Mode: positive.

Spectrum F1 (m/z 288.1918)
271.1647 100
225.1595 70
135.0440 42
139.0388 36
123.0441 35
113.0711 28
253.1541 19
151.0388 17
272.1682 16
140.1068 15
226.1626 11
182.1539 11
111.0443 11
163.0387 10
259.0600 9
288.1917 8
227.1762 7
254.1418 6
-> C13H26N3O4+; most likely C13H25N3O4 as [M+H]+. No structure assigned. Likely class: Carboxylic acids and derivatives. Retention 103 s.
Peak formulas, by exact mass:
- 288.1917 precursor
- 271.1647 C13H23N2O4+
- 253.1541 C13H21N2O3+
- 227.1762 C12H23N2O2+
- 225.1595 C12H21N2O2+
- 182.1539 C11H20NO+
- 151.0388 C8H7O3+
- 140.1068 C8H14NO+
- 139.0388 C7H7O3+
- 135.0440 C8H7O2+
- 123.0441 C7H7O2+
- 113.0711 C5H9N2O+
- 111.0443 C6H7O2+
Candidates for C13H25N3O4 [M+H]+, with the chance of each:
- Citrulline-C7:0, CCCCCCC(=O)NC(CCCNC(N)=O)C(=O)O (in silico), p=0.10
- not listed, p=0.90

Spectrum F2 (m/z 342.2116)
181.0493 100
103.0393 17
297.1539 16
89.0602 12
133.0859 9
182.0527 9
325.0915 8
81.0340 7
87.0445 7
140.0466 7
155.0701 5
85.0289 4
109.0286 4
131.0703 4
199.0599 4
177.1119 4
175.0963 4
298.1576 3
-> Tentative composition C14H32NO8+. Retention 99 s.
Peak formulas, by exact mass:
- 297.1539 C12H25O8+
- 181.0493 C9H9O4+
- 155.0701 C8H11O3+
- 133.0859 C6H13O3+
- 109.0286 C6H5O2+
- 103.0393 C4H7O3+
- 89.0602 C4H9O2+
- 87.0445 C4H7O2+
- 85.0289 C4H5O2+
- 81.0340 C5H5O+

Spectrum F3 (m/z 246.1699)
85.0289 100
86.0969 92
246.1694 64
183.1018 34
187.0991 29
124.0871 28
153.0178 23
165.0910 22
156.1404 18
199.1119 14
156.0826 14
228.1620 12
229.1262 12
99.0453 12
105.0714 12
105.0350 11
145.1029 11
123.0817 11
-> The ion is C12H24NO4+. Retention 98 s.

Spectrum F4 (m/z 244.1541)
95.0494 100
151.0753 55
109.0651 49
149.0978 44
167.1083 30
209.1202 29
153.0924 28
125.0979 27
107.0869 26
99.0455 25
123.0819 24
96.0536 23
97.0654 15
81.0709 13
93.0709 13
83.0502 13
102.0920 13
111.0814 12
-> C12H22NO4+; most likely C12H18O4 as [M+NH4]+. No structure assigned. Retention 87 s.

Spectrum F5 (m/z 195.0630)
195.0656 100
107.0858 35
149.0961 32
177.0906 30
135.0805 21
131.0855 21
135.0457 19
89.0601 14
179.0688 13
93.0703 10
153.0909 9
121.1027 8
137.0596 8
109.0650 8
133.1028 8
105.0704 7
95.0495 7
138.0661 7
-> Low-mass fragments fit 138.0661 C6H8N3O+, 109.0650 C7H9O+, 95.0495 C6H7O+, 93.0703 C7H9+, 89.0601 C4H9O2+. Retention 87 s.

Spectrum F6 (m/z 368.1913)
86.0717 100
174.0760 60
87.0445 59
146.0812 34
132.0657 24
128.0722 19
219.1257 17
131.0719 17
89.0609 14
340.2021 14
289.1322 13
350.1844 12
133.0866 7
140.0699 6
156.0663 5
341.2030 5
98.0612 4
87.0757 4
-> Low-mass fragments fit 146.0812 C6H12NO3+, 133.0866 C6H13O3+, 132.0657 C5H10NO3+, 87.0445 C4H7O2+. Retention 91 s.

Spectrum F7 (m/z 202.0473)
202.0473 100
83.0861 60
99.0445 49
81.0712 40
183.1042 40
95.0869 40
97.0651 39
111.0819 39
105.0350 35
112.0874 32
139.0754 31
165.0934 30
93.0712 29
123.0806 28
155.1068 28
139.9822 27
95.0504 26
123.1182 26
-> Low-mass fragments fit 99.0445 C5H7O2+. Retention 101 s.

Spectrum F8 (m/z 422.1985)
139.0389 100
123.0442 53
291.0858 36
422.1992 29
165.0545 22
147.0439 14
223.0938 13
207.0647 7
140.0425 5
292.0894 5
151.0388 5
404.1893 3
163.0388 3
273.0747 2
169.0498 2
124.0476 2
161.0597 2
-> Low-mass fragments fit 139.0389 C7H7O3+, 123.0442 C7H7O2+. Retention 96 s.

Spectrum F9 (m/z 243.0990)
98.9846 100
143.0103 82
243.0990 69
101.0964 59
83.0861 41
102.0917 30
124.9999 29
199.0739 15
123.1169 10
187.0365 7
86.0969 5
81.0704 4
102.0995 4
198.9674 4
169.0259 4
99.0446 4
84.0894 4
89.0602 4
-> Tentatively 2-butoxyethyl 2-hydroxyethyl hydrogen phosphate, CCCCOCCOP(=O)(O)OCCO (C8H19O6P, [M+H]+). Likely class: Organic phosphoric acids and derivatives. Retention 95 s.
Peak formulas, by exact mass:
- 243.0990 precursor
- 199.0739 C6H16O5P+
- 187.0365 C4H12O6P+
- 143.0103 C2H8O5P+
- 124.9999 C2H6O4P+
- 101.0964 C6H13O+
- 98.9846 H4O4P+
- 83.0861 C6H11+
- 81.0704 C6H9+
Candidates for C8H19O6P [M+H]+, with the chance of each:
- 2-butoxyethyl 2-hydroxyethyl hydrogen phosphate, CCCCOCCOP(=O)(O)OCCO, p=0.63
- not listed, p=0.37

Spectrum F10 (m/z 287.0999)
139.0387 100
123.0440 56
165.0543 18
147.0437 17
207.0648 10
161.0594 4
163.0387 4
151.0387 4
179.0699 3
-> Likely Phenylacetylglutamine, NC(=O)CCC(NC(=O)Cc1ccccc1)C(=O)O (C13H16N2O4, [M+Na]+). Likely class: Carboxylic acids and derivatives. Another ion of the same compound would help confirm this. Retention 105 s.
Peak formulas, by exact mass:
- 207.0648 C11H11O4+
- 165.0543 C9H9O3+
- 161.0594 C10H9O2+
- 147.0437 C9H7O2+
- 139.0387 C7H7O3+
- 123.0440 C7H7O2+

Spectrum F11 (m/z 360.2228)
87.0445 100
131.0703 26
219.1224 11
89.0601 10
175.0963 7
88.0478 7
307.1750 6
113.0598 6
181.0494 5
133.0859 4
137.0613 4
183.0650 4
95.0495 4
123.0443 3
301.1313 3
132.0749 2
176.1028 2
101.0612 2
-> Tentative composition C14H34NO9+. Retention 103 s.
Peak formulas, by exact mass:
- 307.1750 C14H27O7+
- 183.0650 C9H11O4+
- 181.0494 C9H9O4+
- 175.0963 C8H15O4+
- 133.0859 C6H13O3+
- 131.0703 C6H11O3+
- 113.0598 C6H9O2+
- 89.0601 C4H9O2+
- 87.0445 C4H7O2+

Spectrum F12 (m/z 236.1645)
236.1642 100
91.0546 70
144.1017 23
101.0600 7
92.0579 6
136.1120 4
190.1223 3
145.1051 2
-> C14H22NO2+; most likely C14H22NO2 as [M]+. No structure assigned. Retention 89 s.
Peak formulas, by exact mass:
- 236.1642 precursor
- 190.1223 C12H16NO+
- 144.1017 C7H14NO2+
- 136.1120 C9H14N+
- 101.0600 C5H9O2+
- 91.0546 C7H7+
Candidates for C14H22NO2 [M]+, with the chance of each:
- C[N+](C)(CCCCC(=O)O)Cc1ccccc1 (in silico), p=0.17
- not listed, p=0.83

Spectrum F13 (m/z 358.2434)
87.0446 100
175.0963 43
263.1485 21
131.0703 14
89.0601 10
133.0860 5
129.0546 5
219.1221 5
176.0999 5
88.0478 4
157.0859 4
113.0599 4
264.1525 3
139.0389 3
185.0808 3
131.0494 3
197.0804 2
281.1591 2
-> Low-mass fragments fit 133.0860 C6H13O3+, 131.0703 C6H11O3+, 129.0546 C6H9O3+, 89.0601 C4H9O2+, 87.0446 C4H7O2+. Retention 105 s.

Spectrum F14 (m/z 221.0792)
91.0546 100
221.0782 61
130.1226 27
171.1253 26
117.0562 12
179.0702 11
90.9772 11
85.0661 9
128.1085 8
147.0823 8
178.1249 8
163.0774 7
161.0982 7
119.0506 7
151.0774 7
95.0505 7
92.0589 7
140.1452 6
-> Tentative composition C10H14NaO4+. A better scan would help confirm this. Retention 86 s.
Peak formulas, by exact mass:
- 221.0782 precursor
- 179.0702 C10H11O3+
- 91.0546 C7H7+

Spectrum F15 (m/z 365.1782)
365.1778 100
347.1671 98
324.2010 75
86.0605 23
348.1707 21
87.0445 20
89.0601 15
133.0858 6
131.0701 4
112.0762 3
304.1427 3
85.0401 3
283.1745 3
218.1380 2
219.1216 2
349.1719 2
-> Neutral losses: H2O to 347.1671. Low-mass fragments fit 133.0858 C6H13O3+, 89.0601 C4H9O2+, 87.0445 C4H7O2+, 86.0605 C4H8NO+. Retention 101 s.

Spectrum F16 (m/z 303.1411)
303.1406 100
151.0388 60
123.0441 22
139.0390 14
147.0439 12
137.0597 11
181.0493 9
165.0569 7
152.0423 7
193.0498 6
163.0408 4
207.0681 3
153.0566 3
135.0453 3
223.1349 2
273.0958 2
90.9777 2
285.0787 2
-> Low-mass fragments fit 123.0441 C7H7O2+. Candidate ion formulas, none certain: C12H24NaO7+ (score 0.13, explains 52%). Retention 91 s.

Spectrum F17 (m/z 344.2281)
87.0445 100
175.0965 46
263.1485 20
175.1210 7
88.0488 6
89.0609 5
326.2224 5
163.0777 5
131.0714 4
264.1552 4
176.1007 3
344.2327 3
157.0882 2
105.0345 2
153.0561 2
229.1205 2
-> Likely heptaethylene glycol, OCCOCCOCCOCCOCCOCCOCCO (C14H30O8, [M+NH4]+). Likely class: Organooxygen compounds. A better scan would help confirm this. Retention 88 s.
Peak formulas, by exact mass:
- 263.1485 C12H23O6+
- 175.0965 C8H15O4+
- 87.0445 C4H7O2+
Candidates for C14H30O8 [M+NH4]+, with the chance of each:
- heptaethylene glycol, OCCOCCOCCOCCOCCOCCOCCO, p=0.84
- not listed, p=0.16

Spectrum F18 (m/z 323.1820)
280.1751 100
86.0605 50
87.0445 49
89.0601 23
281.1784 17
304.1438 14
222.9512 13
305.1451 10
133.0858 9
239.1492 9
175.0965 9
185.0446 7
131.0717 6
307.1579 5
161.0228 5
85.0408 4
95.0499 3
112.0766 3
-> Low-mass fragments fit 133.0858 C6H13O3+, 89.0601 C4H9O2+, 87.0445 C4H7O2+, 86.0605 C4H8NO+. Candidate ion formulas, none certain: C13H27N2O7+ (score 0.09, explains 57%). Retention 93 s.

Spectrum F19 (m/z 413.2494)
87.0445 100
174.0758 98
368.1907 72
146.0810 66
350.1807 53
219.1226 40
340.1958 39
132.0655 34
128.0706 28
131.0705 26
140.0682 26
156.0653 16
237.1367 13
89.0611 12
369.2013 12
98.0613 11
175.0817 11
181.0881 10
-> Low-mass fragments fit 146.0810 C6H12NO3+, 132.0655 C5H10NO3+, 131.0705 C6H11O3+, 128.0706 C6H10NO2+, 87.0445 C4H7O2+. Retention 89 s.

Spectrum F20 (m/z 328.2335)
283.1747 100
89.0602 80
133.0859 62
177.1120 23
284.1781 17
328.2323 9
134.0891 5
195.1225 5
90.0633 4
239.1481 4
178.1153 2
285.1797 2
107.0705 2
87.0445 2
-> Tentatively CCOCCOCCOCCOCCOCCOCCO (C14H30O7, [M+NH4]+). Likely class: Organooxygen compounds. Retention 94 s.
Peak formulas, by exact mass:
- 328.2323 precursor
- 283.1747 C12H27O7+
- 195.1225 C8H19O5+
- 177.1120 C8H17O4+
- 133.0859 C6H13O3+
- 89.0602 C4H9O2+
Candidates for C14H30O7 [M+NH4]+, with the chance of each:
- CCOCCOCCOCCOCCOCCOCCO, p=0.62
- not listed, p=0.38

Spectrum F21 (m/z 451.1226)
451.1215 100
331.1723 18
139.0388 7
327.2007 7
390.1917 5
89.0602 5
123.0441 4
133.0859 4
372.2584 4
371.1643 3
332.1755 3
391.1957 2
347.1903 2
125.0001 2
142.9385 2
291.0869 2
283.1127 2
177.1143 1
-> Low-mass fragments fit 139.0388 C7H7O3+, 133.0859 C6H13O3+, 123.0441 C7H7O2+, 89.0602 C4H9O2+. Retention 101 s.

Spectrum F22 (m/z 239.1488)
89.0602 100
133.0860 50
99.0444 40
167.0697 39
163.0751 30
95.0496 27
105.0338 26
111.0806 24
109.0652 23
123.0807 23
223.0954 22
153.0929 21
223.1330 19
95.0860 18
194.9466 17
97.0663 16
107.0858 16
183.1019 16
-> Tentative composition C10H23O6+. Retention 96 s.

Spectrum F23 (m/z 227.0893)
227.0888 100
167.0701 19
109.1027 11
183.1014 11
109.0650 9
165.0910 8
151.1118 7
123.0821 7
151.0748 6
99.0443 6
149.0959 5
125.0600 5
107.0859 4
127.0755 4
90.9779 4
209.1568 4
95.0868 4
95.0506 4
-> The ion is C9H16NaO5+. Another ion of the same compound would help confirm this. Retention 94 s.

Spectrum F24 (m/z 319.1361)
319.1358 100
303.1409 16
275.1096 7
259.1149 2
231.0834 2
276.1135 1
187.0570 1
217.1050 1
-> C12H24NaO8+; most likely C12H24O8 as [M+Na]+. No structure assigned. Retention 93 s.

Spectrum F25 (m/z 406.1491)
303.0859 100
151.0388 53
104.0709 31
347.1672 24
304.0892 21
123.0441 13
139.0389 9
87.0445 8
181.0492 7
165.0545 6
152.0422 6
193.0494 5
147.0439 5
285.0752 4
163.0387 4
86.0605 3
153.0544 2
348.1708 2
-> C20H24NO8+; most likely C20H23NO8 as [M+H]+. No structure assigned. Retention 99 s.
Peak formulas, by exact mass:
- 303.0859 C16H15O6+
- 285.0752 C16H13O5+
- 193.0494 C10H9O4+
- 181.0492 C9H9O4+
- 165.0545 C9H9O3+
- 151.0388 C8H7O3+
- 147.0439 C9H7O2+
- 139.0389 C7H7O3+
- 123.0441 C7H7O2+
- 104.0709 C4H10NO2+
- 87.0445 C4H7O2+
Candidates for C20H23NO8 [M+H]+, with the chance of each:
- O=C(O)CCCNCc1c(O)cc(O)c2c1OC(c1ccc(O)c(O)c1)C(O)C2 (in silico), p=0.14
- not listed, p=0.86

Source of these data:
Source given for the study: drinking fountain
Mass spectrometer: Q Exactive
Preparation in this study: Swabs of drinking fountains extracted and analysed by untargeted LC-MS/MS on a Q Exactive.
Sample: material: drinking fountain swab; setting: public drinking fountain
Study: Wide MS Course Human Habitat Group 5
